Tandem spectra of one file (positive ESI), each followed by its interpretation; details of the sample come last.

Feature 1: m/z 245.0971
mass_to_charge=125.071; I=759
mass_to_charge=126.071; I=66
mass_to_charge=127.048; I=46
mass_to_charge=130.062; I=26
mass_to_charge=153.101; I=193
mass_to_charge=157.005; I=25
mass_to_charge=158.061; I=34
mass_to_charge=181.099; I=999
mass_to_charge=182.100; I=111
Tentatively Cyclo(L-Pro-OMet), C[S+]([O-])CCC1NC(=O)C2CCCN2C1=O or a related isomer (C10H16N2O3S, [M+H]+). Likely class: Carboxylic acids and derivatives. (p = 0.62). It comes off at 0.6 min.
Peak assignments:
- m/z 125.071 C6H9N2O+
- m/z 153.101 C8H13N2O+
Ranked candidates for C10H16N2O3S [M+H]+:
- 0.62 Cyclo(L-Pro-OMet), C[S+]([O-])CCC1NC(=O)C2CCCN2C1=O
- 0.38 something else

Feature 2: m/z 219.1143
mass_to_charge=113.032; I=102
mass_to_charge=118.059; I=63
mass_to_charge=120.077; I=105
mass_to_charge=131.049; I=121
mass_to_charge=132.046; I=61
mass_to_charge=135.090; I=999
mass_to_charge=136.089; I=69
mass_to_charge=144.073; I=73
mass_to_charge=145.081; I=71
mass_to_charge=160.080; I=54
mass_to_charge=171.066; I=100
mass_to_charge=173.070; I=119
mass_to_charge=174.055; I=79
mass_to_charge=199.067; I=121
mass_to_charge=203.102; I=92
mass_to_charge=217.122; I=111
Tentative composition C12H15N2O2+. (p = 0.65). It comes off at 1.8 min.
Peak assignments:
- m/z 131.049 C9H7O+
- m/z 132.046 C8H6NO+
- m/z 135.090 C8H11N2+
- m/z 173.070 C10H9N2O+
- m/z 174.055 C10H8NO2+

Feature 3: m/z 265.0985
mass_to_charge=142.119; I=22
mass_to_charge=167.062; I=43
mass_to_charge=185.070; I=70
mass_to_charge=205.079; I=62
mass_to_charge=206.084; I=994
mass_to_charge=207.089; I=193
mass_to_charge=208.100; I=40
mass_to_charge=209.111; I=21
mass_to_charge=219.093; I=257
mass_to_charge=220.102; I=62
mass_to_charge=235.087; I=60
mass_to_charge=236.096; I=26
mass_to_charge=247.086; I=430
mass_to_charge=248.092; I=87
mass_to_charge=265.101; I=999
[M+H]+ of C16H12N2O2, probably Perlolyrine, OCc1ccc(-c2nccc3c2[nH]c2ccccc23)o1. (p = 0.74). It comes off at 2.4 min.
Peak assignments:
- m/z 167.062 C11H7N2+ from *c1nccc2c1[nH]c1ccccc12
- m/z 185.070 C11H9N2O+
- m/z 219.093 C15H11N2+
- m/z 235.087 C15H11N2O+
- m/z 247.086 C16H11N2O+
Ranked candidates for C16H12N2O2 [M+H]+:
- 0.74 Perlolyrine, OCc1ccc(-c2nccc3c2[nH]c2ccccc23)o1
- 0.26 something else

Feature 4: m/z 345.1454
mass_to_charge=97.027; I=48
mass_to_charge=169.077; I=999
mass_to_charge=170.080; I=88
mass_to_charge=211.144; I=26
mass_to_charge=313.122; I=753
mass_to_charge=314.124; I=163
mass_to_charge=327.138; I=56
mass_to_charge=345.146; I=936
Ion C18H21N2O5+, likely [M+H]+ of C18H20N2O5; structure open. (p = 0.87). It comes off at 1.8 min.
Peak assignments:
- m/z 97.027 C5H5O2+
- m/z 169.077 C11H9N2+
- m/z 313.122 C17H17N2O4+
- m/z 327.138 C18H19N2O4+
- m/z 345.146 C18H21N2O5+ (precursor)

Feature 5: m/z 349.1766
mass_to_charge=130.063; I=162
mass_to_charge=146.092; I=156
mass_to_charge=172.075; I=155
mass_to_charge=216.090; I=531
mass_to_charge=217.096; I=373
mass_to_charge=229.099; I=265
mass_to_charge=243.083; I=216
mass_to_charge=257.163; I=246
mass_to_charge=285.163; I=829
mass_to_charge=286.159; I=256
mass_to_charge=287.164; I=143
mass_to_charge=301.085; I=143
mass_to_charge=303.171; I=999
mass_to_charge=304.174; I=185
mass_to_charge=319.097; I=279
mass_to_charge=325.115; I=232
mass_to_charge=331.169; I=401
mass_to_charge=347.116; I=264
Ranked ion formulas (unconfirmed): C18H25N2O5+, score 0.81. If right, neutral C18H24N2O5, [M+H]+. Under C18H25N2O5+: fragments: 331.169 C18H23N2O4+, 303.171 C17H23N2O3+, 285.163 C17H21N2O2+, 229.099 C13H13N2O2+, 217.096 C12H13N2O2+, 172.075 C11H10NO+. Precursor loses CH2O2 to 303.171. It comes off at 2.1 min.

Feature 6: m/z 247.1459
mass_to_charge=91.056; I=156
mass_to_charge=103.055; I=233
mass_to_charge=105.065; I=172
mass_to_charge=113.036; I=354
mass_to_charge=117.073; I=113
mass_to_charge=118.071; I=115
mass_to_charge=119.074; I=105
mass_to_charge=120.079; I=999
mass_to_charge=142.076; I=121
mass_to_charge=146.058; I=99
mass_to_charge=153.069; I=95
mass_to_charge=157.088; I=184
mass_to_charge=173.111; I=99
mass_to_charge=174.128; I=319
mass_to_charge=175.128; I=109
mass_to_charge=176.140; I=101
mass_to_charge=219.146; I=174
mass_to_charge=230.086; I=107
Tentative composition C14H19N2O2+. (p = 0.72). It comes off at 2.5 min.
Peak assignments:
- m/z 91.056 C7H7+
- m/z 103.055 C8H7+
- m/z 105.065 C3H9N2O2+
- m/z 113.036 C4H5N2O2+
- m/z 120.079 C8H10N+
- m/z 153.069 C12H9+
- m/z 174.128 C12H16N+

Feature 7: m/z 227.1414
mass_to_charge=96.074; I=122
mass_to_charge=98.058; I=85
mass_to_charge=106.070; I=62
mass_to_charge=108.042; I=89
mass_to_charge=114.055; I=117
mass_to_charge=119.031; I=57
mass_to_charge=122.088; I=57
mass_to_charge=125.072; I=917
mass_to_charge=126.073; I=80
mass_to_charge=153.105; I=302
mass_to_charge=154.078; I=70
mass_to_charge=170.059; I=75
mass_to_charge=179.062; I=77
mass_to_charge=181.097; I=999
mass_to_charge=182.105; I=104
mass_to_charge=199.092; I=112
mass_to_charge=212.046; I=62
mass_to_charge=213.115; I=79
Ion C11H19N2O3+, likely [M+H]+ of C11H18N2O3; structure open. A better scan would help confirm this. (p = 0.92). It comes off at 1.6 min.
Peak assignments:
- m/z 114.055 C5H8NO2+
- m/z 125.072 C6H9N2O+
- m/z 181.097 C9H13N2O2+

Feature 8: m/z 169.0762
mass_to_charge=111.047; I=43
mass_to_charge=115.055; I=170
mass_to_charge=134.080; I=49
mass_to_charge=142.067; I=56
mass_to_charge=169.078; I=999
Tentative composition C11H9N2+. (p = 0.52). It comes off at 1.9 min.
Peak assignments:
- m/z 115.055 C9H7+
- m/z 169.078 C11H9N2+ (precursor)
Ranked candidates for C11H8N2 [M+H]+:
- 0.41 Norharman, c1ccc2c(c1)[nH]c1cnccc12
- 0.03 Carboline, c1ccc2c(c1)[nH]c1ncccc12
- 0.56 something else

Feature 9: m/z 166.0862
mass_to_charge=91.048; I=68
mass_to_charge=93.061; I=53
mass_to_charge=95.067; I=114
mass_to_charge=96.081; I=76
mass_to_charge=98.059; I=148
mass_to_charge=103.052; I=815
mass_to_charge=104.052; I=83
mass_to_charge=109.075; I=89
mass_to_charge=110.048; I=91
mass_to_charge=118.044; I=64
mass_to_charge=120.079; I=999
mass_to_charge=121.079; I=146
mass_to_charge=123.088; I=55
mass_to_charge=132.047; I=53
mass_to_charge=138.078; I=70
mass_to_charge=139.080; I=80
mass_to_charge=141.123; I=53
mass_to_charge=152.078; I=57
[M+H]+ of C9H11NO2, probably Phenylalanine, NC(Cc1ccccc1)C(=O)O. A better scan would help confirm this. (p = 0.84). It comes off at 0.6 min.
Peak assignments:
- m/z 96.081 C6H10N+
- m/z 98.059 C5H8NO+
- m/z 120.079 C8H10N+ phenylalanine immonium
Ranked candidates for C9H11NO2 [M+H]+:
- 0.84 Phenylalanine, NC(Cc1ccccc1)C(=O)O
- 0.16 something else

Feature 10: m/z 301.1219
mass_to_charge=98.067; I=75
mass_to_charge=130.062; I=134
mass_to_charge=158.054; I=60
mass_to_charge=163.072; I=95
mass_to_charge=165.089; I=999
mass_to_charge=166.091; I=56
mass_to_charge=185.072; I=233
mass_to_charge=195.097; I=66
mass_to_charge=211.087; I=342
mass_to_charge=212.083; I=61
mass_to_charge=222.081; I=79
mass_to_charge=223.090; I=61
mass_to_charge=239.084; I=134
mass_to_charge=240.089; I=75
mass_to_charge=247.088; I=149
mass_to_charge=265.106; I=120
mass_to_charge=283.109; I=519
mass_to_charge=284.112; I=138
Precursor loses H2O to 283.109, 3 H2O to 247.088. It comes off at 2.0 min.

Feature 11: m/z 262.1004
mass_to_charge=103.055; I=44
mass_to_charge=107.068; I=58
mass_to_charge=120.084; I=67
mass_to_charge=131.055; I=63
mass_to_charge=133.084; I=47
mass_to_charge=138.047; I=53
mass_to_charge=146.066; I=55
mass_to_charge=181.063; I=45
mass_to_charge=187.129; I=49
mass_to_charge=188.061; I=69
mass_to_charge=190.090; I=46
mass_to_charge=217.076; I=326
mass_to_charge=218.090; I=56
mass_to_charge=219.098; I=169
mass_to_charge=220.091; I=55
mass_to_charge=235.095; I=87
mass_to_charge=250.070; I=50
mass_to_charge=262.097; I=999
Tentative composition C16H12N3O+. A better scan would help confirm this. It comes off at 2.1 min.

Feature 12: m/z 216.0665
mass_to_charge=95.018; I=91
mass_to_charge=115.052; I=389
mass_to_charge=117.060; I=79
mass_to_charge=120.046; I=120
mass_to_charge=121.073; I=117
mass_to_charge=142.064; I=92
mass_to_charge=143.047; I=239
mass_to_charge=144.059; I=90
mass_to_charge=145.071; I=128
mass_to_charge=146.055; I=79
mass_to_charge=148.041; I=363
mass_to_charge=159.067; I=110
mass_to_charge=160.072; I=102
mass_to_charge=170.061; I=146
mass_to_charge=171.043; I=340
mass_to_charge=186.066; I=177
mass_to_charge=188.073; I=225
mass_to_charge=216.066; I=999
The ion is C12H10NO3+. It comes off at 2.5 min.

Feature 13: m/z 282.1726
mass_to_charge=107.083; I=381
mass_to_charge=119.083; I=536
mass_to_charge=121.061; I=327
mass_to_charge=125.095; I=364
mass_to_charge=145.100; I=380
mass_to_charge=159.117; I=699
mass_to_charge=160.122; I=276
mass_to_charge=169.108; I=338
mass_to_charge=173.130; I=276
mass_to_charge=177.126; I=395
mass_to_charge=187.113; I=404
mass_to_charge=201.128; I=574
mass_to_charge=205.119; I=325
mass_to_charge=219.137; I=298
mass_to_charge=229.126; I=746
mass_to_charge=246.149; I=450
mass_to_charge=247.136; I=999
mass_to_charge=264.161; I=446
The ion is C15H24NO4+. (p = 0.99). It comes off at 2.7 min.
Peak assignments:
- m/z 125.095 C8H13O+
- m/z 145.100 C11H13+
- m/z 159.117 C12H15+
- m/z 177.126 C12H17O+
- m/z 187.113 C13H15O+
- m/z 201.128 C14H17O+
- m/z 219.137 C14H19O2+
- m/z 246.149 C15H20NO2+
- m/z 264.161 C15H22NO3+

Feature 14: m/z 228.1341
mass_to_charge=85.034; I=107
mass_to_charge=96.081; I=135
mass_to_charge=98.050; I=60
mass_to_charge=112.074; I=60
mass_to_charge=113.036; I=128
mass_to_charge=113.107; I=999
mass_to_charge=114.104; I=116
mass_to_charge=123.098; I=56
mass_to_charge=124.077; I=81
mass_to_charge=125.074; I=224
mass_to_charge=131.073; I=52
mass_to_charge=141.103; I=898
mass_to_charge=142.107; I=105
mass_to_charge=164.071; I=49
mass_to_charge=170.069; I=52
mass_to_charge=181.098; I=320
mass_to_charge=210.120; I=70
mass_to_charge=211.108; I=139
Ranked ion formulas (unconfirmed): C10H18N3O3+, score 0.85. If right, neutral C10H17N3O3, [M+H]+. Under C10H18N3O3+: main product ions: 211.108 C10H15N2O3+, 181.098 C9H13N2O2+, 164.071 C9H10NO2+, 141.103 C7H13N2O+, 124.077 C7H10NO+, 113.107 C6H13N2+, 113.036 C4H5N2O2+, 112.074 C6H10NO+, 96.081 C6H10N+. Precursor loses NH3 to 211.108. It comes off at 0.8 min.

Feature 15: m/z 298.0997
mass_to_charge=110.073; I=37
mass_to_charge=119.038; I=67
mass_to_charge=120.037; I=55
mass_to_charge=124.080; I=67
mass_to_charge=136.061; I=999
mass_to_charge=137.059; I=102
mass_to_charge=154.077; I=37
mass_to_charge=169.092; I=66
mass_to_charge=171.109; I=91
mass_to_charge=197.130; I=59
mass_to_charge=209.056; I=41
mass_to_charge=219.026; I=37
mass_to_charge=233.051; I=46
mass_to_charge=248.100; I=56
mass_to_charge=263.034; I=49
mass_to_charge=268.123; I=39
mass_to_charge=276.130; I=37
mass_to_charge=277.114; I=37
[M+H]+ of C11H15N5O3S; best candidate, uncertain: 5'-methylthioadenosine, CSCC1OC(n2cnc3c(N)ncnc32)C(O)C1O. (p = 0.69). It comes off at 0.6 min.
Peak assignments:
- m/z 136.061 C5H6N5+
- m/z 233.051 C10H9N4OS+
Ranked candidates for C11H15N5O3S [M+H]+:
- 0.69 5'-methylthioadenosine, CSCC1OC(n2cnc3c(N)ncnc32)C(O)C1O
- 0.31 something else

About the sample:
MS platform: micrOTOF-Q II
Study design: Marine actinomycete strains were grown alone and in co-culture, with lomovitacin-C and lymphostin standards and media controls, to study antibiotic production by microbial interactions. Runs were acquired on a micrOTOF-Q II.
Run type: medium control
Data set: Marine Actinos including LomC and Lym standards
Keywords: marine actinomycetes, antibiotics, microbial coculture
